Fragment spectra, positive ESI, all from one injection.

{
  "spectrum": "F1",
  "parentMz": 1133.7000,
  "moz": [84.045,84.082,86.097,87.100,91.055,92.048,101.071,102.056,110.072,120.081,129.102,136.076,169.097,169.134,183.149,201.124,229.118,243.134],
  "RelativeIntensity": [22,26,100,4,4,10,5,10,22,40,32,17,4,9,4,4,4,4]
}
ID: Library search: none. Formula: undetermined. Small ions: 136.076 C8H10NO+, 110.072 C5H8N3+, 102.056 C4H8NO2+, 86.097 C5H12N+, 84.082 C5H10N+, 84.045 C4H6NO+. tR 593 s.

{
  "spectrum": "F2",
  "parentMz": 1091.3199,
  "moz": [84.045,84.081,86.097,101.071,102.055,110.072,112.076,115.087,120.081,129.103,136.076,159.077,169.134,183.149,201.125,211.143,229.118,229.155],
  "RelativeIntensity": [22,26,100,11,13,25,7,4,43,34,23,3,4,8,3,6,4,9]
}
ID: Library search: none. Formula: undetermined. Small ions: 136.076 C8H10NO+, 112.076 C6H10NO+, 110.072 C5H8N3+, 102.055 C4H8NO2+, 101.071 C4H9N2O+, 86.097 C5H12N+, 84.081 C5H10N+, 84.045 C4H6NO+. tR 593 s.

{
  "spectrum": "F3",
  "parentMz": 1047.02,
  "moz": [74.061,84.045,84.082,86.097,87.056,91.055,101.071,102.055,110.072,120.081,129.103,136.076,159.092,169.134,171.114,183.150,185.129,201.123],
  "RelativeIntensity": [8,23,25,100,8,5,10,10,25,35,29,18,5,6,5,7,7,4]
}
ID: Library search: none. Formula: undetermined. Small ions: 159.092 C10H11N2+, 136.076 C8H10NO+, 102.055 C4H8NO2+, 101.071 C4H9N2O+, 91.055 C7H7+, 87.056 C3H7N2O+, 86.097 C5H12N+, 84.082 C5H10N+, 84.045 C4H6NO+, 74.061 C3H8NO+. tR 594 s.

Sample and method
Organism: Nostoc punctiforme
Mass spectrometer: Q Exactive
Preparation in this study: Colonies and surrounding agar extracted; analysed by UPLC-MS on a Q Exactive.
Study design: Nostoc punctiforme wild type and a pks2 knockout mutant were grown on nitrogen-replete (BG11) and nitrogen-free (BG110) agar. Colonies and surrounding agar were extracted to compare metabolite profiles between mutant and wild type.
Genotype: pks2 knockout
Strain: ATCC 29133 (PCC 73102)
Project: Nostoc punctiforme ATCC 29133
MassIVE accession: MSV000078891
